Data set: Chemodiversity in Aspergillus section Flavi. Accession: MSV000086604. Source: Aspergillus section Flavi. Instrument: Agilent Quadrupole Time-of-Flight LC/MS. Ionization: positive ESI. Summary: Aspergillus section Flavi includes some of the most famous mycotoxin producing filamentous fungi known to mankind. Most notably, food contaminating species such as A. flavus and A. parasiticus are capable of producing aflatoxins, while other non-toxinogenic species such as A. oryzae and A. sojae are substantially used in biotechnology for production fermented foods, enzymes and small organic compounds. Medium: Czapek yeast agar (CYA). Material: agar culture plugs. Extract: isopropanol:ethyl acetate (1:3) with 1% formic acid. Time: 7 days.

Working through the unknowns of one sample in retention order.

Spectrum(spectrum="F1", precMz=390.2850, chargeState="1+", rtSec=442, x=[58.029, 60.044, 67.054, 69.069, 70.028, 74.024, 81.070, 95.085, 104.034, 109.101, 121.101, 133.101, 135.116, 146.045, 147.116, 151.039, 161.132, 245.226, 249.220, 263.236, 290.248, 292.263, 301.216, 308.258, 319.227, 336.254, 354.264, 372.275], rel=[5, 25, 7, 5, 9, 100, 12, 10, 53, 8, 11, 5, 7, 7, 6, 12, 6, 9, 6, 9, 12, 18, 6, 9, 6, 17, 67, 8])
[M+H]+ of C20H39NO6; a weak lead is sphingofungin B, CCCCCCC(O)CCCCCCC=CC(O)C(O)C(O)C(N)C(=O)O or something close to it.
Possible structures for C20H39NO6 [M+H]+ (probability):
- sphingofungin B, CCCCCCC(O)CCCCCCC=CC(O)C(O)C(O)C(N)C(=O)O 0.60
- other 0.40
Peaks:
- 58.029 C2H4NO+
- 60.044 C2H6NO+
- 67.054 C5H7+
- 69.069 C5H9+
- 70.028 C3H4NO+
- 74.024 C2H4NO2+
- 81.070 C6H9+
- 95.085 C7H11+
- 104.034 C3H6NO3+
- 109.101 C8H13+
- 121.101 C9H13+
- 133.101 C10H13+
- 135.116 C10H15+
- 146.045 C5H8NO4+
- 147.116 C11H15+
- 151.039 C8H7O3+
- 161.132 C12H17+
- 245.226 C18H29+ (C2H11NO6 lost)
- 249.220 C17H29O+ (C3H11NO5 lost)
- 263.236 C18H31O+ (C2H9NO5 lost)
- 290.248 C19H32NO+ (CH8O5 lost)
- 292.263 C19H34NO+ (CH6O5 lost)
- 301.216 C20H29O2+ (H11NO4 lost)
- 308.258 C19H34NO2+ (CH6O4 lost)
- 319.227 C20H31O3+ (H9NO3 lost)
- 336.254 C20H34NO3+ (3 H2O lost)
- 354.264 C20H36NO4+ (2 H2O lost)

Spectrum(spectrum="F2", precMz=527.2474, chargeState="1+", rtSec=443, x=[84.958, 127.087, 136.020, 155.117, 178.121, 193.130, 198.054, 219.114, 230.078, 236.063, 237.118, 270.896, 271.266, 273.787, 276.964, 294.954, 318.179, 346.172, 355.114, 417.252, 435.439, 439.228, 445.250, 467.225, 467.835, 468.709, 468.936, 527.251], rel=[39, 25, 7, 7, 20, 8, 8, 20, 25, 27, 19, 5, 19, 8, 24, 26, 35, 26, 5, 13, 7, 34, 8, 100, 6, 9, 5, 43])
Best ion formula, uncertain: C25H36N4NaO7+. Another ion of the same compound would help confirm this.
Peaks:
- 127.087 C6H11N2O+
- 155.117 C8H15N2O+
- 178.121 C9H14N4+•
- 198.054 C12H8NO2+
- 230.078 C11H13NNaO3+
- 236.063 C8H11N3NaO4+
- 237.118 C7H17N4O5+
- 346.172 C16H25N3NaO4+ (C9H11NO3 lost)
- 355.114 C18H20NaO6+ (C7H16N4O lost)
- 467.225 C23H32N4NaO5+ (C2H4O2 lost)
- 527.251 precursor

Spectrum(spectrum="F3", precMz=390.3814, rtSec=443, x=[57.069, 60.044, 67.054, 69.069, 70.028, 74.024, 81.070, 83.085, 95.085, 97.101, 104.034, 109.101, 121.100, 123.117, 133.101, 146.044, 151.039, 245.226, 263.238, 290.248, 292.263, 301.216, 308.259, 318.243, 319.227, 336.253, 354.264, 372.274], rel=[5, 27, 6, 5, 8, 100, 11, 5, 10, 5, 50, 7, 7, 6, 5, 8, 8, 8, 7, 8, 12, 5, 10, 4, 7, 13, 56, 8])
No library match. No confident formula. Small ions: 146.044 C5H8NO4+, 133.101 C10H13+, 123.117 C9H15+, 121.100 C9H13+, 109.101 C8H13+, 104.034 C3H6NO3+, 97.101 C7H13+, 95.085 C7H11+, 81.070 C6H9+, 74.024 C2H4NO2+, 70.028 C3H4NO+, 69.069 C5H9+, 67.054 C5H7+, 60.044 C2H6NO+, 57.069 C4H9+.

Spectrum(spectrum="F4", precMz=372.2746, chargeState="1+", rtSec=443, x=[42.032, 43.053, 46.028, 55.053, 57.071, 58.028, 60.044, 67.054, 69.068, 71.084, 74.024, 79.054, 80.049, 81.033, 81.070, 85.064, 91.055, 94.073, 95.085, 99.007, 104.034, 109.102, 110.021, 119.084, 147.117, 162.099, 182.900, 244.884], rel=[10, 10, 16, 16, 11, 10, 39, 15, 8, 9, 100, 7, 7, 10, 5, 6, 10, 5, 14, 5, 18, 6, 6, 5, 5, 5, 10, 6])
[M+H]+ of C20H37NO5; a weak lead is sphingofungin B2, CCCCCCCC=CCCCCC=CC(O)C(O)C(O)C(N)C(=O)O or something close to it.
Possible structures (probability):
- sphingofungin B2, CCCCCCCC=CCCCCC=CC(O)C(O)C(O)C(N)C(=O)O as [M+H]+ 0.15
- sphingofungin B, CCCCCCC(O)CCCCCCC=CC(O)C(O)C(O)C(N)C(=O)O as [M+H-H2O]+ 0.08
- other 0.77
Peaks:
- 43.053 C3H7+
- 55.053 C4H7+
- 58.028 C2H4NO+
- 60.044 C2H6NO+
- 67.054 C5H7+
- 71.084 C5H11+
- 74.024 C2H4NO2+
- 79.054 C6H7+
- 80.049 C5H6N+
- 81.033 C5H5O+
- 81.070 C6H9+
- 85.064 C5H9O+
- 91.055 C7H7+
- 95.085 C7H11+
- 99.007 C4H3O3+
- 104.034 C3H6NO3+
- 109.102 C8H13+
- 147.117 C11H15+

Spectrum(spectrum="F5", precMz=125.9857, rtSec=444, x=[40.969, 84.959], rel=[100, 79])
Reads as inorganic or metal-containing ion.

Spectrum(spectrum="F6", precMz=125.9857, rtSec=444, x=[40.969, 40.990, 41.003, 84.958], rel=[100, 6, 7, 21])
Reads as inorganic or metal-containing ion.

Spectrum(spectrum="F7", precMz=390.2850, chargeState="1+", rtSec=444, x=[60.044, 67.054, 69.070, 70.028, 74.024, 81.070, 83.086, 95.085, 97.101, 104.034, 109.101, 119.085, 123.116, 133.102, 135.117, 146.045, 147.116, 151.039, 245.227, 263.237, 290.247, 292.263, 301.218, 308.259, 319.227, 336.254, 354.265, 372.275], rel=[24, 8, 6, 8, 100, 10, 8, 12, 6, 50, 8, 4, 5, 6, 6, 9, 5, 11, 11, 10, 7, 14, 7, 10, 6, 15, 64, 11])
[M+H]+ of C20H39NO6; a weak lead is sphingofungin B, CCCCCCC(O)CCCCCCC=CC(O)C(O)C(O)C(N)C(=O)O or something close to it.
Possible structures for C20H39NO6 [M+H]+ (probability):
- sphingofungin B, CCCCCCC(O)CCCCCCC=CC(O)C(O)C(O)C(N)C(=O)O 0.60
- other 0.40
Peaks:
- 60.044 C2H6NO+
- 67.054 C5H7+
- 69.070 C5H9+
- 70.028 C3H4NO+
- 74.024 C2H4NO2+
- 81.070 C6H9+
- 83.086 C6H11+
- 95.085 C7H11+
- 97.101 C7H13+
- 104.034 C3H6NO3+
- 109.101 C8H13+
- 119.085 C9H11+
- 123.116 C9H15+
- 133.102 C10H13+
- 135.117 C10H15+
- 146.045 C5H8NO4+
- 147.116 C11H15+
- 151.039 C8H7O3+
- 263.237 C18H31O+ (C2H9NO5 lost)
- 290.247 C19H32NO+ (CH8O5 lost)
- 292.263 C19H34NO+ (CH6O5 lost)
- 308.259 C19H34NO2+ (CH6O4 lost)
- 319.227 C20H31O3+ (H9NO3 lost)
- 372.275 C20H38NO5+ (H2O lost)

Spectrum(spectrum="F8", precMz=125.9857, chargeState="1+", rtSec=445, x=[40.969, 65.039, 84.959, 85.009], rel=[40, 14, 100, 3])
Reads as inorganic or metal-containing ion.
